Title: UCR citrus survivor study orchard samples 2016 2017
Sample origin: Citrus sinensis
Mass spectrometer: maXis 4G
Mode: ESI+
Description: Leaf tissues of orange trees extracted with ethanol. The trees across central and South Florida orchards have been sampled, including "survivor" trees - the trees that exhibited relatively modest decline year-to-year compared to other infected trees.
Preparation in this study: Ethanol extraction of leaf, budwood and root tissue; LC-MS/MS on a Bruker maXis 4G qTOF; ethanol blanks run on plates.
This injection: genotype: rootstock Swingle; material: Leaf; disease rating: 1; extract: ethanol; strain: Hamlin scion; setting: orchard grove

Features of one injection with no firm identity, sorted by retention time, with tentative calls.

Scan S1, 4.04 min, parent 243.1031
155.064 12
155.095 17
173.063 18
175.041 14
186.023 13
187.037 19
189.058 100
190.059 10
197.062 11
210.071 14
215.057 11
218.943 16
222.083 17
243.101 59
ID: Ion formula probably C15H15O3+. This scan alone may not settle the call. Much of the strong signal is not assigned to this ion.

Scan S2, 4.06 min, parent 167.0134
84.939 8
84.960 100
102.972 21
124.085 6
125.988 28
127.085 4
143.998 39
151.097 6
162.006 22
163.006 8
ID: Reads as inorganic or metal-containing ion. Estimated probability 0.80.

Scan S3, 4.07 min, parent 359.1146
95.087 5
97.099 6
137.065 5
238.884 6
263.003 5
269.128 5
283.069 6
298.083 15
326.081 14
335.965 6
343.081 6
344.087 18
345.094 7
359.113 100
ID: The ion is C19H19O7+. This scan alone may not settle the call.

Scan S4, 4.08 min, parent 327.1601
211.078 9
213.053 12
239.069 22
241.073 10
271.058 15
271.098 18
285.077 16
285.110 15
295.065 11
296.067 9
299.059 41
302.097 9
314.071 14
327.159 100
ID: The ion is C20H23O4+. This scan alone may not settle the call.

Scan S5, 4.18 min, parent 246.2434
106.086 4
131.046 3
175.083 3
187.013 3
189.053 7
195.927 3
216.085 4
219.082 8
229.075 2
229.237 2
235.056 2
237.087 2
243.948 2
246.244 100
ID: The ion is C14H32NO2+. This scan alone may not settle the call.

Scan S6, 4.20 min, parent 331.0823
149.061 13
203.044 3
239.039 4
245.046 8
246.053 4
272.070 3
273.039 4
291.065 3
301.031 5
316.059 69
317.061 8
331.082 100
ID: Ion formula probably C17H15O7+. Likely class: Flavonoids. Estimated probability 0.87.
Fragment ions: 331.082: C17H15O7+ precursor; 273.039: C14H9O6+ (loss of C3H6O); 245.046: C13H9O5+ (loss of C4H6O2)

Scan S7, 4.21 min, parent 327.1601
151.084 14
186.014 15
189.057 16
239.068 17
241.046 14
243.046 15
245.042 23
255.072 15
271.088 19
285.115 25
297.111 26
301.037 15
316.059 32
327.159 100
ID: The ion is C20H23O4+. This scan alone may not settle the call. Much of the strong signal is not assigned to this ion.

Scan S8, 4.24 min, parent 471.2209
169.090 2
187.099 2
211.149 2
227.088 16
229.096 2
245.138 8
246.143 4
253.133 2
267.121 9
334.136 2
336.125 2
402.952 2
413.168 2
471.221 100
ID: Ion formula probably C21H36NaO10+. This scan alone may not settle the call. Estimated probability 0.79.
Fragment ions: 471.221: C21H36NaO10+ precursor; 245.138: C12H21O5+; 227.088: C9H16NaO5+; 211.149: C16H19+

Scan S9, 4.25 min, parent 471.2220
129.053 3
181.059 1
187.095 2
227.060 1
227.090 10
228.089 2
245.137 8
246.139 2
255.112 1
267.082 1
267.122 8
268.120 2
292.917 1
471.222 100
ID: Ion formula probably C21H36NaO10+. This scan alone may not settle the call. Estimated probability 0.78.
Fragment ions: 471.222: C21H36NaO10+ precursor; 267.082: C11H16NaO6+

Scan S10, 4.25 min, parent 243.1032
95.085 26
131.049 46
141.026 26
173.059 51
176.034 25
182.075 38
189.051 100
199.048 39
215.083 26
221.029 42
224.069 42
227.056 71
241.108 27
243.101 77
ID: The ion is C15H15O3+. This scan alone may not settle the call.

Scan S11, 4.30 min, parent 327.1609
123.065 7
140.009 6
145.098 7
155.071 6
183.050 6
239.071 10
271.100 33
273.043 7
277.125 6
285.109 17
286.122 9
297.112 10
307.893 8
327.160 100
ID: The ion is C20H23O4+. This scan alone may not settle the call.

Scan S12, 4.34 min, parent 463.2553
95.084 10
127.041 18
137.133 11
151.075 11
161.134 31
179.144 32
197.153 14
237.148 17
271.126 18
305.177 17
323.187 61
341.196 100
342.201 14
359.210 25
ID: Low-mass fragments fit 137.133 C10H17+. No formula scored well. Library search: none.

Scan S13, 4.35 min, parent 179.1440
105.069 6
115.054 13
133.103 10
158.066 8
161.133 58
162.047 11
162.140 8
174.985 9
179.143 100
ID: C12H19O+; most likely C12H18O as [M+H]+. No structure assigned. Estimated probability 0.84.
Fragment ions: 179.143: C12H19O+ precursor; 161.133: C12H17+ (loss of H2O); 105.069: C8H9+ (loss of C4H10O)

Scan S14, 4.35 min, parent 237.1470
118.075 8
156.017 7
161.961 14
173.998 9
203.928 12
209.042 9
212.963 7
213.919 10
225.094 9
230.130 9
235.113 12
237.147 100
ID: The ion is C12H22NaO3+. This ion alone may not settle the call.

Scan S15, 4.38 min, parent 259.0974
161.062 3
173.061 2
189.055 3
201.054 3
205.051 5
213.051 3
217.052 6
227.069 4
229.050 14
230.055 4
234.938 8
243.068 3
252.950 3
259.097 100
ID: The ion is C15H15O4+. This scan alone may not settle the call.

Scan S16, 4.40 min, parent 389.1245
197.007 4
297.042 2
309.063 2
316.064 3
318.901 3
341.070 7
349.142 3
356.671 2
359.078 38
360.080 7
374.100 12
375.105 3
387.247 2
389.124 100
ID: C20H21O8+; most likely C20H20O8 as [M+H]+. No structure assigned. Likely class: Flavonoids. Estimated probability 0.89.
Fragment ions: 389.124: C20H21O8+ precursor; 359.078: C18H15O8+ (loss of C2H6); 309.063: C14H13O8+ (loss of C6H8); 197.007: C8H5O6+
Chance of each structure for C20H20O8 [M+H]+: 5-Demethylnobiletin, COc1ccc(-c2cc(=O)c3c(O)c(OC)c(OC)c(OC)c3o2)cc1OC (0.07); 4'-hydroxy-3',5,6,7,8-pentamethoxyflavone, COc1cc(-c2cc(=O)c3c(OC)c(OC)c(OC)c(OC)c3o2)ccc1O (0.04); UNII-8YB4C23QVN, COc1ccc(-c2cc(=O)c3c(OC)c(OC)c(O)c(OC)c3o2)cc1OC (0.03); other (0.86)

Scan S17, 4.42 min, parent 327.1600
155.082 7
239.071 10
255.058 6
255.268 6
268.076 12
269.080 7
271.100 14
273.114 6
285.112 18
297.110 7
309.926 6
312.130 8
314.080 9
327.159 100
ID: Ion formula probably C20H23O4+.

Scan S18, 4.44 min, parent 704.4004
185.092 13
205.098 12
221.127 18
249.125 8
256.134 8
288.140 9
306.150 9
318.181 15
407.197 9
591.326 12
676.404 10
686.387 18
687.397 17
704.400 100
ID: C34H54N7O9+; most likely C34H53N7O9 as [M+H]+. No structure assigned. This scan alone may not settle the call. Estimated probability 0.80.
Fragment ions: 704.400: C34H54N7O9+ precursor; 686.387: C34H52N7O8+ (loss of H2O); 676.404: C33H54N7O8+ (loss of CO); 407.197: C24H27N2O4+; 318.181: C17H24N3O3+; 221.127: C12H17N2O2+; 205.098: C11H13N2O2+; 185.092: C8H13N2O3+

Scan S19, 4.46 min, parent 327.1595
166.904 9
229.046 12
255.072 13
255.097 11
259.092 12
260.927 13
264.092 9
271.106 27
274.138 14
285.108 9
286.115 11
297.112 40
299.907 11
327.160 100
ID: C20H23O4+; most likely C20H22O4 as [M+H]+. No structure assigned.

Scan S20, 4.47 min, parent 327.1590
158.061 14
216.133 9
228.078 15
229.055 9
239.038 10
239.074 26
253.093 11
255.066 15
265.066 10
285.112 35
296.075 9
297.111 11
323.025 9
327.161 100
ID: Ion formula probably C20H23O4+.

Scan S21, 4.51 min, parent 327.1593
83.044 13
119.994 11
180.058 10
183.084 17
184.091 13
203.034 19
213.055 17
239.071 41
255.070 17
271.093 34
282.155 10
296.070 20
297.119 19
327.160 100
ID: The ion is C20H23O4+.

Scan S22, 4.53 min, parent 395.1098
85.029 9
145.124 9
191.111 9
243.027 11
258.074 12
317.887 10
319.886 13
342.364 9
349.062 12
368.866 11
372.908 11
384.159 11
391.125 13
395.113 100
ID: Ion formula probably C20H20NaO7+. This scan alone may not settle the call.

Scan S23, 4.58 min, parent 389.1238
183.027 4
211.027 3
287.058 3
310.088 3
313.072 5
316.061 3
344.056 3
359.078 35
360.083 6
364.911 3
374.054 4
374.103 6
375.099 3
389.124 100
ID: C20H21O8+; most likely C20H20O8 as [M+H]+. No structure assigned. Likely class: Flavonoids. Estimated probability 0.86.
Fragment ions: 389.124: C20H21O8+ precursor; 359.078: C18H15O8+ (loss of C2H6); 313.072: C17H13O6+ (loss of C3H8O2)
Chance of each structure for C20H20O8 [M+H]+: 3'-Demethylnobiletin, COc1ccc(-c2cc(=O)c3c(OC)c(OC)c(OC)c(OC)c3o2)cc1O (0.09); 4'-hydroxy-3',5,6,7,8-pentamethoxyflavone, COc1cc(-c2cc(=O)c3c(OC)c(OC)c(OC)c(OC)c3o2)ccc1O (0.06); other (0.85)

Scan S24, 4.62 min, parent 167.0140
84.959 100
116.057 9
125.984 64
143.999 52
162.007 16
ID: Reads as inorganic or metal-containing ion. Estimated probability 0.80.

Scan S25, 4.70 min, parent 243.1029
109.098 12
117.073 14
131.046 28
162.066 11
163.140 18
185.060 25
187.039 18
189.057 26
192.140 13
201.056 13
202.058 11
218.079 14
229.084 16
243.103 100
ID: Ion formula probably C15H15O3+.

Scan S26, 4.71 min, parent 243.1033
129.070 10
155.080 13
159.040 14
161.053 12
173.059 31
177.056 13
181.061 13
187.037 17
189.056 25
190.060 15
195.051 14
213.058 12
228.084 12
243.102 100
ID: Ion formula probably C15H15O3+.

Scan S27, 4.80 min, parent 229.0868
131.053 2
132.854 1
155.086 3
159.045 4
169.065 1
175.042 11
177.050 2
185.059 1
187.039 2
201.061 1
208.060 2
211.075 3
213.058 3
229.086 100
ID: The ion is C14H13O3+.

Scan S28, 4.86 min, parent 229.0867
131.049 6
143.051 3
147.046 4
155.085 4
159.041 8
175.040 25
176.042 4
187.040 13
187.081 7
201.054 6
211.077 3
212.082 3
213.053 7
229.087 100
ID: C14H13O3+; most likely C14H12O3 as [M+H]+. No structure assigned. Likely class: Coumarins and derivatives. This scan alone may not settle the call. Estimated probability 0.80.
Fragment ions: 229.087: C14H13O3+ precursor; 213.053: C13H9O3+ (loss of CH4); 201.054: C12H9O3+ (loss of C2H4); 187.040: C11H7O3+ (loss of C3H6); 175.040: C10H7O3+ (loss of C4H6); 155.085: C12H11+ (loss of C2H2O3); 131.049: C9H7O+ (loss of C5H6O2)
Chance of each structure for C14H12O3 [M+H]+: Seselin, CC1(C)C=Cc2c(ccc3ccc(=O)oc23)O1 (0.08); angenomalin, C=C(C)C1Cc2c(ccc3ccc(=O)oc23)O1 (0.07); other (0.85)

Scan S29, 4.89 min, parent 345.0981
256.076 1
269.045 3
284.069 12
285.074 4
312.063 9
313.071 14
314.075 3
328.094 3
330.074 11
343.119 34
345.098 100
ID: The ion is C18H17O7+. Likely class: Flavonoids. Estimated probability 1.00.
Fragment ions: 345.098: C18H17O7+ precursor; 313.071: C17H13O6+ (loss of CH4O); 269.045: C15H9O5+ (loss of C3H8O2)
